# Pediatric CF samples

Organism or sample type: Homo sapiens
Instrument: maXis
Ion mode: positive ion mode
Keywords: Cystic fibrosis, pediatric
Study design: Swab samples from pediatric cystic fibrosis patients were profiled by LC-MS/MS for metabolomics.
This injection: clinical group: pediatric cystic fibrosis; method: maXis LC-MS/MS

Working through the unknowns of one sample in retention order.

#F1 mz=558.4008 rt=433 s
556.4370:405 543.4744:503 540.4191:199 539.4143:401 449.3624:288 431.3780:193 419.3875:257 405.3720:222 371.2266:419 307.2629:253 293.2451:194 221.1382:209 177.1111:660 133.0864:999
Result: Small ions: 133.0864 C6H13O3+. Commonly read as 133.0864 (polyethylene glycol unit), though other structures fit.

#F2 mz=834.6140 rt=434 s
834.6152:854[precursor] 818.5865:137 817.5886:368[C41H85O15+ (NH3 lost)] 315.2917:139[C22H37N+•] 309.1950:83 271.2595:121 265.1661:113[C15H23NO3+•] 221.1381:258[C10H21O5+] 177.1108:666[C8H17O4+] 175.0969:135[C8H15O4+] 134.0894:110 133.0858:999[C6H13O3+] 117.0900:207[C6H13O2+] 89.0602:204[C4H9O2+]
Result: Tentative composition C41H88NO15+. Confidence 0.56.
Structure candidates for C41H84O15 [M+NH4]+, most likely first: CCCCCCCCCCCCCOCCOCCOCCOCCOCCOCCOCCOCCOCCOCCOCCOCCOCCOCCO 33%; CC(C)CCCCCCCCCCOCCOCCOCCOCCOCCOCCOCCOCCOCCOCCOCCOCCOCCOCCO 8%; something else 59%

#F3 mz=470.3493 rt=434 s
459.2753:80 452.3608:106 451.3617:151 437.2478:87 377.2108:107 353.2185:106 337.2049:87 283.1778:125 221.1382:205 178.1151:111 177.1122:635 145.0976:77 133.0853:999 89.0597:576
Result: Small ions: 89.0597 C4H9O2+. Commonly read as 89.0597 (polyethylene glycol unit), though other structures fit.

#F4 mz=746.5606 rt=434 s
746.5605:834[precursor] 730.5369:119 729.5368:444[C37H77O13+ (NH3 lost)] 315.2886:115[C19H39O3+] 309.1900:101[C14H29O7+] 271.2640:102 265.1589:149[C19H21O+] 221.1372:204[C10H21O5+] 178.1152:117 177.1113:866[C8H17O4+] 135.0997:100 134.0891:102 133.0851:999[C6H13O3+] 89.0597:245[C4H9O2+]
Result: Tentative composition C37H80NO13+. Confidence 0.53.
Structure candidates for C37H76O13 [M+NH4]+, most likely first: CCCCCCCCCCCCCOCCOCCOCCOCCOCCOCCOCCOCCOCCOCCOCCOCCO 28%; CC(C)CCCCCCCCCCOCCOCCOCCOCCOCCOCCOCCOCCOCCOCCOCCOCCO 4%; CCCCCCC(CCCCC)COCCOCCOCCOCCOCCOCCOCCOCCOCCOCCOCCOCCO 3%; something else 65%

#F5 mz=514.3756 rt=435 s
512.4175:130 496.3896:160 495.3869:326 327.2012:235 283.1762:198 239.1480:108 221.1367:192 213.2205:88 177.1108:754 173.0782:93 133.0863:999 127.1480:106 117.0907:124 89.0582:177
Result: Small ions: 133.0863 C6H13O3+, 127.1480 C9H19+, 117.0907 C6H13O2+. Commonly read as 133.0863 (polyethylene glycol unit), though other structures fit.

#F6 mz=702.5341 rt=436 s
702.5307:503[precursor] 686.5020:146[C34H72NO12+ (CH4 lost)] 685.5078:343[C35H73O12+ (NH3 lost)] 503.3014:125 365.1340:658 343.2240:117[C22H31O3+] 343.1500:118 221.1388:191[C10H21O5+] 177.1134:371[C11H15NO+•] 175.0916:126 163.0750:996[C10H11O2+] 133.0846:999[C6H13O3+] 89.0615:245 85.1023:117
Result: Tentative composition C35H76NO12+. Class: Organooxygen compounds. Confidence 0.75.

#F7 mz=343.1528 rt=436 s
341.2616:149 164.0769:77 163.0745:266[C10H11O2+ (C10H12O3 lost)] 106.0344:56 105.0339:999[C7H5O+] 91.0526:45
Result: Likely Di(propylene glycol) dibenzoate, CC(COCC(C)OC(=O)c1ccccc1)OC(=O)c1ccccc1 or a close isomer (C20H22O5, [M+H]+). Confidence 0.85.
Structure candidates for C20H22O5 [M+H]+, most likely first: Di(propylene glycol) dibenzoate, CC(COCC(C)OC(=O)c1ccccc1)OC(=O)c1ccccc1 29%; 2-(2-benzoyloxypropoxy)propyl benzoate, CC(COC(=O)c1ccccc1)OCC(C)OC(=O)c1ccccc1 15%; 3-(3-benzoyloxypropoxy)propyl benzoate, O=C(OCCCOCCCOC(=O)c1ccccc1)c1ccccc1 11%; 2-(1-benzoyloxypropan-2-yloxy)propyl benzoate, CC(COC(=O)c1ccccc1)OC(C)COC(=O)c1ccccc1 6%; something else 39%

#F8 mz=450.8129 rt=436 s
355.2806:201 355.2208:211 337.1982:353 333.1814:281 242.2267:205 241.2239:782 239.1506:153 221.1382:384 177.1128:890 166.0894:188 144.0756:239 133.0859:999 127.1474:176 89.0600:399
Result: Small ions: 144.0756 C5H10N3O2+, 133.0859 C6H13O3+, 127.1474 C9H19+, 89.0600 C4H9O2+. Commonly read as 133.0859 (polyethylene glycol unit), 89.0600 (polyethylene glycol unit), though other structures fit.

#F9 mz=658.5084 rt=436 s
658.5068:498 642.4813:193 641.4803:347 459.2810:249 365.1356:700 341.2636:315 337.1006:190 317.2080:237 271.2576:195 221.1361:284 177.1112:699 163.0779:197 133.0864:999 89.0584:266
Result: The ion is C33H72NO11+. This scan alone may not settle the call.

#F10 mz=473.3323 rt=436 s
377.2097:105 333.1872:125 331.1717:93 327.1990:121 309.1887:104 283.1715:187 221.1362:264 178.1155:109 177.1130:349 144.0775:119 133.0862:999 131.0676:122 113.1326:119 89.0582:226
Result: Small ions: 133.0862 C6H13O3+, 113.1326 C8H17+. Commonly read as 133.0862 (polyethylene glycol unit), though other structures fit.

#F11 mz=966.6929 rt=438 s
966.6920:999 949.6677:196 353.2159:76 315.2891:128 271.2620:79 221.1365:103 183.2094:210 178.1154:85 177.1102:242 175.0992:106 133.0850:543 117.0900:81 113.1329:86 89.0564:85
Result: Precursor loses NH3 to 949.6677. Small ions: 113.1329 C8H17+.

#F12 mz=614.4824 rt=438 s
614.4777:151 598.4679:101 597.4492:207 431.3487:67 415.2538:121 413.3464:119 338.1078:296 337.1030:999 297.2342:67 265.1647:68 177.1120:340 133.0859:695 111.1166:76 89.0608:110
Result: Tentative composition C31H68NO10+.

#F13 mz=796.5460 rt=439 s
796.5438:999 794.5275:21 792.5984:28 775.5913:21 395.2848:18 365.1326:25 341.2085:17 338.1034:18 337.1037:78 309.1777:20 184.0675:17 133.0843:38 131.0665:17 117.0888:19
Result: Tentative composition C44H79NO9P+. This scan alone may not settle the call.

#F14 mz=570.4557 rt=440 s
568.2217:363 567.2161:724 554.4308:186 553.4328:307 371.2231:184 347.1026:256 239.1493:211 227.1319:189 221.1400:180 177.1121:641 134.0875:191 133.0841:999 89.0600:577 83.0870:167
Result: The ion is C29H64NO9+. This scan alone may not settle the call. Much of the strong signal is not assigned to this ion.

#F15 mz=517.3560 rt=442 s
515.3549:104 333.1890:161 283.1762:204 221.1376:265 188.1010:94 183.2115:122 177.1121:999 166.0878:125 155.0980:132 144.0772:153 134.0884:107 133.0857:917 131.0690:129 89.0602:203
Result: Small ions: 133.0857 C6H13O3+, 89.0602 C4H9O2+. Commonly read as 133.0857 (polyethylene glycol unit), 89.0602 (polyethylene glycol unit), though other structures fit.

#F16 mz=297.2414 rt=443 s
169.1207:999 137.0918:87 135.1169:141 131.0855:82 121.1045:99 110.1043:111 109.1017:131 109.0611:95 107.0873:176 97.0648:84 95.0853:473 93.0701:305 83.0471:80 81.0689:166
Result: The ion is C18H33O3+.

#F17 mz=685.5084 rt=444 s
682.4355:119 366.1407:105 365.1288:95 342.2733:108 341.2601:107 221.1354:124 213.2196:180[C14H29O+] 177.1131:543 133.0853:999[C6H13O3+] 131.0705:108[C6H11O3+] 117.0884:147 113.1319:104[C8H17+] 109.0997:95 89.0597:132[C4H9O2+]
Result: Tentative composition C35H73O12+. This scan alone may not settle the call. Confidence 0.72.
Structure candidates for C35H72O12 [M+H]+, most likely first: CCCCCCCCCCCCCOCCOCCOCCOCCOCCOCCOCCOCCOCCOCCOCCO 24%; something else 76%

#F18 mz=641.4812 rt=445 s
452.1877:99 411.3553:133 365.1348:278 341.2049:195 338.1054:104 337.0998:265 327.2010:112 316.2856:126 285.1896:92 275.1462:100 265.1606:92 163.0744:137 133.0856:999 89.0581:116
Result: Tentative composition C33H69O11+. This scan alone may not settle the call.

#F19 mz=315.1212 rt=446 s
184.1420:45 183.1378:352 169.1550:54 153.1243:40 150.0608:116 149.0593:999[C9H9O2+ (C9H10O3 lost)] 137.1281:40 113.0599:55[C6H9O2+] 109.0996:166 107.0846:51[C8H11+] 106.0349:175 105.0339:866[C7H5O+] 95.0855:58[C7H11+] 93.0685:109
Result: Likely Diethylene glycol dibenzoate, O=C(OCCOCCOC(=O)c1ccccc1)c1ccccc1 or a close isomer (C18H18O5, [M+H]+). Confidence 0.75.
Structure candidates for C18H18O5 [M+H]+, most likely first: Diethylene glycol dibenzoate, O=C(OCCOCCOC(=O)c1ccccc1)c1ccccc1 43%; 2-[2-(2-benzoyloxyethoxy)ethyl]benzoic acid, O=C(OCCOCCc1ccccc1C(=O)O)c1ccccc1 5%; something else 52%

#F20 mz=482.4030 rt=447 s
466.3752:82 465.3758:130[C25H53O7+ (NH3 lost)] 371.2131:80 333.7128:81 315.2874:94 295.2144:87 283.1698:797 247.2348:77 239.1474:186[C10H23O6+] 195.1207:280 177.1104:395 134.0883:158 133.0863:999 89.0593:494
Result: Likely formula C25H52O7 ([M+NH4]+, ion C25H56NO7+). This scan alone may not settle the call. Confidence 0.92.
Structure candidates for C25H52O7 [M+NH4]+, most likely first: CCCCCCCCCCCCCOCCOCCOCCOCCOCCOCCO 30%; CC(C)CCCCCCCCCCOCCOCCOCCOCCOCCOCCO 11%; something else 59%

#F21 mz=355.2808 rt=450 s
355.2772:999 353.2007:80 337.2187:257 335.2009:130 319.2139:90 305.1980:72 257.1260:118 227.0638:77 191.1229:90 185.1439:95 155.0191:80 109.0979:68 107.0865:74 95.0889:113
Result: Unassigned.

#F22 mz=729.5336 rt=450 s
727.4725:149 726.4662:153 680.4387:120 663.4617:126 337.1040:123 315.2885:207[C19H39O3+] 221.1301:149 189.1164:130 183.2133:220 177.1108:522[C8H17O4+] 134.0872:194 133.0854:999[C6H13O3+] 117.0896:139 89.0590:186[C4H9O2+]
Result: Likely formula C37H76O13 ([M+H]+, ion C37H77O13+). Confidence 0.75.
Structure candidates for C37H76O13 [M+H]+, most likely first: CCCCCCCCCCCCCOCCOCCOCCOCCOCCOCCOCCOCCOCCOCCOCCOCCO 14%; CC(C)CCCCCCCCCCOCCOCCOCCOCCOCCOCCOCCOCCOCCOCCOCCOCCO 5%; something else 81%

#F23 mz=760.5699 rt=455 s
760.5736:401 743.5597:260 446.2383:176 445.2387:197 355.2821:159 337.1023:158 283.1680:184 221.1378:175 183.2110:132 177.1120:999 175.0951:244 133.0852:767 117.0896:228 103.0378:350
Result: Small ions: 103.0378 C4H7O3+.

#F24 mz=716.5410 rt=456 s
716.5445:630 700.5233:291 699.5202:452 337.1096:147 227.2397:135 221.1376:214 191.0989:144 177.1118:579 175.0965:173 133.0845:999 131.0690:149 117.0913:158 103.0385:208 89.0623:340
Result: Small ions: 117.0913 C6H13O2+, 103.0385 C4H7O3+.

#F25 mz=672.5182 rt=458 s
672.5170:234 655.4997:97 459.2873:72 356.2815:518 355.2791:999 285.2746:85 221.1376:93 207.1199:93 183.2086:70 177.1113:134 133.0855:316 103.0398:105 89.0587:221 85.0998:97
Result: Small ions: 133.0855 C6H13O3+, 89.0587 C4H9O2+. Commonly read as 133.0855 (polyethylene glycol unit), 89.0587 (polyethylene glycol unit), though other structures fit.

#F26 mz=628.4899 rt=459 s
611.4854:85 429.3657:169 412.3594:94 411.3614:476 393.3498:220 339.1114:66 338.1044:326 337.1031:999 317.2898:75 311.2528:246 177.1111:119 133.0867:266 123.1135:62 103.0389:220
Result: Small ions: 103.0389 C4H7O3+.

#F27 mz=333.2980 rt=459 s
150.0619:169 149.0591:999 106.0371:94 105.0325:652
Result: Tentative composition C19H41O4+. This scan alone may not settle the call.

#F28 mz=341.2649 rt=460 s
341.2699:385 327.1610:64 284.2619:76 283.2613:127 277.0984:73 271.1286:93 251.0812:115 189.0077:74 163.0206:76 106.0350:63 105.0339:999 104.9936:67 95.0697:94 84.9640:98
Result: No annotation.

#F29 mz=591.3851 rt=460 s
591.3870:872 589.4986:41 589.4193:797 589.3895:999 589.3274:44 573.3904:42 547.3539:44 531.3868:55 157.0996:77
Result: Tentative composition C29H60KO9+. This ion alone may not settle the call. Much of the strong signal is not assigned to this ion.
